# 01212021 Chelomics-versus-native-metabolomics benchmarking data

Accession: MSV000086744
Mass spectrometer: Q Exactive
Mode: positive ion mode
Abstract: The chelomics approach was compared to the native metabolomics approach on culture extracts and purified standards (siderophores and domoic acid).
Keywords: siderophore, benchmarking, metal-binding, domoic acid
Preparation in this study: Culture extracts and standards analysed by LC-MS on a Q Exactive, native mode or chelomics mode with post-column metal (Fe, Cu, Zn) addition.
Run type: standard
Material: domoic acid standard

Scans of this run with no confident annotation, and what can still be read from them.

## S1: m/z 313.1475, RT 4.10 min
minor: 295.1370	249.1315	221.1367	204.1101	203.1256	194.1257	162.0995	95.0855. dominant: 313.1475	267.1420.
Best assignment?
Precursor loses H2O to 295.1370, CH2O2 to 267.1420, CH2O2 + H2O to 249.1315. No formula scored well. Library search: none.

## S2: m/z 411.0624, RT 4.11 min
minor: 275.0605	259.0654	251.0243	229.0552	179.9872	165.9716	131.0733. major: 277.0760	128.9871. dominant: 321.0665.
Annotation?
No formula scored well. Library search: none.

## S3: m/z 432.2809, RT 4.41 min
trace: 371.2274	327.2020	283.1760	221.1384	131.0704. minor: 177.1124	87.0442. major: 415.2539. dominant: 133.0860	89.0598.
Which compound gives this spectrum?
[M+NH4]+ of C18H38O10, probably Nonaethylene glycol, OCCOCCOCCOCCOCCOCCOCCOCCOCCO. Class: Organooxygen compounds. Estimated probability 0.88.
Chance of each structure for C18H38O10 [M+NH4]+: Nonaethylene glycol, OCCOCCOCCOCCOCCOCCOCCOCCOCCO (0.88); not listed (0.12)
Fragment ions: 87.0442 = C4H7O2+; 89.0598 = C4H9O2+; 133.0860 = C6H13O3+; 177.1124 = C8H17O4+; 415.2539 = C18H39O10+ loss of NH3

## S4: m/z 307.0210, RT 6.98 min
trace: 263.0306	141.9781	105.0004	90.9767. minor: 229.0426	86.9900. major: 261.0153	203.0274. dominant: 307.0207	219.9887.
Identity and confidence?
[M+H]+ of C13H10N2O3S2; best candidate, uncertain: O=C(O)C1CSC(c2csc(-c3ccccc3O)n2)=N1. Class: Carboxylic acids and derivatives. Estimated probability 0.55.
Chance of each structure for C13H10N2O3S2 [M+H]+: O=C(O)C1CSC(c2csc(-c3ccccc3O)n2)=N1 (0.55); C=COc1ccc2nc(C3=NC(C(=O)O)CS3)sc2c1 (0.06); O=C(O)C1CSC(C=Cc2nc3ccc(O)cc3s2)=N1 (0.03); not listed (0.36)
Fragment ions: 86.9900 = C3H3OS+; 105.0004 = C3H5O2S+; 141.9781 = C5H4NS2+; 203.0274 = C10H7N2OS+; 219.9887 = C10H6NOS2+ loss of C3H5NO2; 229.0426 = C12H9N2OS+ loss of CH2O2S; 261.0153 = C12H9N2OS2+ loss of CH2O2; 263.0306 = C12H11N2OS2+ loss of CO2; 307.0207 = C13H11N2O3S2+ precursor

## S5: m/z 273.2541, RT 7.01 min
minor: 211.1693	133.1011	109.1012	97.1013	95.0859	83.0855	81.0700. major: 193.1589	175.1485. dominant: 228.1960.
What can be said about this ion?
Precursor loses C2H7N to 228.1960. Candidate ion formulas, none certain: C15H33N2O2+ (63% of fragment height). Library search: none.

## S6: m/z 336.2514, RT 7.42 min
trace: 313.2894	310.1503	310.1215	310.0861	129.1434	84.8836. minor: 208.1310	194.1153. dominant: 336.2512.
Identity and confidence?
Ion formula probably C18H35NNaO3+. Estimated probability 0.80.
Fragment ions: 194.1153 = C9H17NNaO2+; 208.1310 = C10H19NNaO2+; 336.2512 = C18H35NNaO3+ precursor

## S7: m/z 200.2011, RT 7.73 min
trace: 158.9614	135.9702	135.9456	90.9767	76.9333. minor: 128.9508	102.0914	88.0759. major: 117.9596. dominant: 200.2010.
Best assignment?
Composition C12H26NO+; not identified further.

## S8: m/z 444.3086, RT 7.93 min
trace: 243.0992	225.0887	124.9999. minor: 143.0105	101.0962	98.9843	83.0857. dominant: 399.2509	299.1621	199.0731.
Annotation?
Likely formula C20H43O7P ([M+NH4]+, ion C20H47NO7P+). Estimated probability 0.85.
Chance of each structure for C20H43O7P [M+NH4]+: CCCCCCOCCOP(=O)(OCCOCCCC)OCCOCCCC (in silico) (0.10); not listed (0.90)
Fragment ions: 83.0857 = C6H11+; 98.9843 = H4O4P+; 101.0962 = C6H13O+; 124.9999 = C2H6O4P+; 143.0105 = C2H8O5P+; 199.0731 = C6H16O5P+; 299.1621 = C12H28O6P+; 399.2509 = C18H40O7P+ loss of C2H7N

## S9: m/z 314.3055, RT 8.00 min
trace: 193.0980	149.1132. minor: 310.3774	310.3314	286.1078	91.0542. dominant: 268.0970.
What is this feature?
Ion formula probably C19H40NO2+. The call may need more than this one scan. Much of the strong signal is not assigned to this ion.

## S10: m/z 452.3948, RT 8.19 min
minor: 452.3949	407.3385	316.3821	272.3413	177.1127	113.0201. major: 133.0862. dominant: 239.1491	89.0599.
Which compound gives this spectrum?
Likely CCCCCCCCCCCCCCOCCOCCOCCOCCOCCO or a close isomer (C24H50O6, [M+NH4]+). Class: Organooxygen compounds. Estimated probability 0.73.
Chance of each structure for C24H50O6 [M+NH4]+: CCCCCCCCCCCCCCOCCOCCOCCOCCOCCO (0.73); not listed (0.27)
Fragment ions: 239.1491 = C10H23O6+; 407.3385 = C22H47O6+ loss of C2H7N; 452.3949 = C24H54NO6+ precursor

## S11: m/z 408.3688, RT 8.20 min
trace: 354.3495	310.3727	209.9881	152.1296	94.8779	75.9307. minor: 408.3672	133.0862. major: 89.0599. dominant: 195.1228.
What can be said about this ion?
Likely formula C22H46O5 ([M+NH4]+, ion C22H50NO5+). Class: Organooxygen compounds. Estimated probability 0.83.
Chance of each structure for C22H46O5 [M+NH4]+: 2-[2-[2-(2-tetradecoxyethoxy)ethoxy]ethoxy]ethanol, CCCCCCCCCCCCCCOCCOCCOCCOCCO (0.30); CCCCCCCCCCCCC(C)OCCOCCOCCOCCO (in silico) (0.03); not listed (0.67)
Fragment ions: 195.1228 = C8H19O5+; 408.3672 = C22H50NO5+ precursor

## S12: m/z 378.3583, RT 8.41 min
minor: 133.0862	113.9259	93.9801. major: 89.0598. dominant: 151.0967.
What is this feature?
Ion formula probably C21H48NO4+. Estimated probability 0.59.
Chance of each structure for C21H44O4 [M+NH4]+: 2-[2-(2-pentadecoxyethoxy)ethoxy]ethanol, CCCCCCCCCCCCCCCOCCOCCOCCO (0.21); not listed (0.79)
Fragment ions: 151.0967 = C6H15O4+

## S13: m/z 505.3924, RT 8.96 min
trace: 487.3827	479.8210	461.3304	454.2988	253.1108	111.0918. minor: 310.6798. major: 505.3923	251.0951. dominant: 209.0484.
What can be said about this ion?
Candidate ion formulas, none certain: C30H54N2O2P+ (75% of fragment height). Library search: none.

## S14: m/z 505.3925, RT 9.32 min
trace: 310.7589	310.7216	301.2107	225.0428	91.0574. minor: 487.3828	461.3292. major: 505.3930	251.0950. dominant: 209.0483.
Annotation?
Candidate ion formulas, none certain: C28H57O5S+ (72% of fragment height). The first would be C28H56O5S as [M+H]+. Assuming C28H57O5S+: fragments: 487.3828 C28H55O4S+, 461.3292 C25H49O5S+, 251.0950 C10H19O5S+, 209.0483 C7H13O5S+. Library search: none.

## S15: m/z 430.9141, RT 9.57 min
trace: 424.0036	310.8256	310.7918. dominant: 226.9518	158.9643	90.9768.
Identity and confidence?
Reads as salt cluster ion (C6H6O12Na7+). Estimated probability 0.84.

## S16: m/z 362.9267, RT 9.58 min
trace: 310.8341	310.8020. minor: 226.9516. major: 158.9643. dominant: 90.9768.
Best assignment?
Likely inorganic or metal-containing ion. Estimated probability 0.80.

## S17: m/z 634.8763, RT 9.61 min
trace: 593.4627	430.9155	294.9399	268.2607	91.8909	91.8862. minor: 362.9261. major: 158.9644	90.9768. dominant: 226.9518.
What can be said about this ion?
Likely inorganic or metal-containing ion. Estimated probability 0.80.

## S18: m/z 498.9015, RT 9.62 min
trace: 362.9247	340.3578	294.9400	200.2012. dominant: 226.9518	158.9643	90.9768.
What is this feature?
Reads as salt cluster ion (C7H3O10F6Na6+). Estimated probability 0.96.

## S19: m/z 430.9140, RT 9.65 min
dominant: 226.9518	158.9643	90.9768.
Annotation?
Reads as salt cluster ion (C6H6O12Na7+). Estimated probability 0.84.

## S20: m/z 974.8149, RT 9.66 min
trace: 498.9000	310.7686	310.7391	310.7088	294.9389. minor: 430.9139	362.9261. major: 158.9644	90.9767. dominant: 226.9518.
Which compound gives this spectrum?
Reads as salt cluster ion (C14H10O24F6Na13+). Estimated probability 0.88.

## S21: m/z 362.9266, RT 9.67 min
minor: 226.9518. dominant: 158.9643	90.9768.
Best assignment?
Likely inorganic or metal-containing ion. Estimated probability 0.80.

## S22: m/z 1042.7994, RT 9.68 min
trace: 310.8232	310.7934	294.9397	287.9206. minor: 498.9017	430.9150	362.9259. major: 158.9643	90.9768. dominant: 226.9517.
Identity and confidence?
Reads as salt cluster ion (C15H11O26F6Na14+). Estimated probability 0.90.

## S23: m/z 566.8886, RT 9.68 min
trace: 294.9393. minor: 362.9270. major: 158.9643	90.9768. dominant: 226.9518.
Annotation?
Likely inorganic or metal-containing ion. Estimated probability 0.80.

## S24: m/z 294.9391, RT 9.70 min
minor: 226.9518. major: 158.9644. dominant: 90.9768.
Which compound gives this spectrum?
Likely inorganic or metal-containing ion. Estimated probability 0.80.

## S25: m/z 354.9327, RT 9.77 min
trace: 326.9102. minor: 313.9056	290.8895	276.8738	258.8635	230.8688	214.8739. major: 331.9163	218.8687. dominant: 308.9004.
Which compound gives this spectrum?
Likely inorganic or metal-containing ion. Estimated probability 0.80.

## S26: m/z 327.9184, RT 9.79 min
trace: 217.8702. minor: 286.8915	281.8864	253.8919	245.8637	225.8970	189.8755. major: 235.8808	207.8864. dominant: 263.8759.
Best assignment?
Likely inorganic or metal-containing ion. Estimated probability 0.80.

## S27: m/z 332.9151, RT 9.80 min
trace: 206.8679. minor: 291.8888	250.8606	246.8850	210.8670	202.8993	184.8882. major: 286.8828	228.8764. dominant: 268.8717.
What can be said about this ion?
Likely inorganic or metal-containing ion. Estimated probability 0.80.

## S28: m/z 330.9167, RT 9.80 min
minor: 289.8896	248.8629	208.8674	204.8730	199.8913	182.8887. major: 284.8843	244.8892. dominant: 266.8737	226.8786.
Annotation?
Likely inorganic or metal-containing ion. Estimated probability 0.80.

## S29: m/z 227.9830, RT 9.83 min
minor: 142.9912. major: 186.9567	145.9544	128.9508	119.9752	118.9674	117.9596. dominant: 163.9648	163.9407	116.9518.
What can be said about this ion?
Likely inorganic or metal-containing ion. Estimated probability 0.80.

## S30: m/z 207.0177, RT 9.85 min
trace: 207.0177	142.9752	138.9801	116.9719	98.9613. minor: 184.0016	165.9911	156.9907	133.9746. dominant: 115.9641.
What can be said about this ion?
Likely inorganic or metal-containing ion. Estimated probability 0.80.

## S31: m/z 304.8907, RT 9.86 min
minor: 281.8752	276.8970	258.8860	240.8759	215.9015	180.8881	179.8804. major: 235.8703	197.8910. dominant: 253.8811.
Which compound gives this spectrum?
Likely inorganic or metal-containing ion. Estimated probability 0.80.

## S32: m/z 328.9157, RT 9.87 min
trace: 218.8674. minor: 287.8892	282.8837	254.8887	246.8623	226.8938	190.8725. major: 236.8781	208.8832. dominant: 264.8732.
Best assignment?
Likely inorganic or metal-containing ion. Estimated probability 0.80.

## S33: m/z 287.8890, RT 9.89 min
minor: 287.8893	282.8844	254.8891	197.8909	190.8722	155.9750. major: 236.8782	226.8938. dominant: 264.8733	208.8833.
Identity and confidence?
Likely inorganic or metal-containing ion. Estimated probability 0.80.

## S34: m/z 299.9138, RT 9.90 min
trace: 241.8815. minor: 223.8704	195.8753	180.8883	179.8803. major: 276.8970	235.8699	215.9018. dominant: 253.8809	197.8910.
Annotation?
Likely inorganic or metal-containing ion. Estimated probability 0.80.
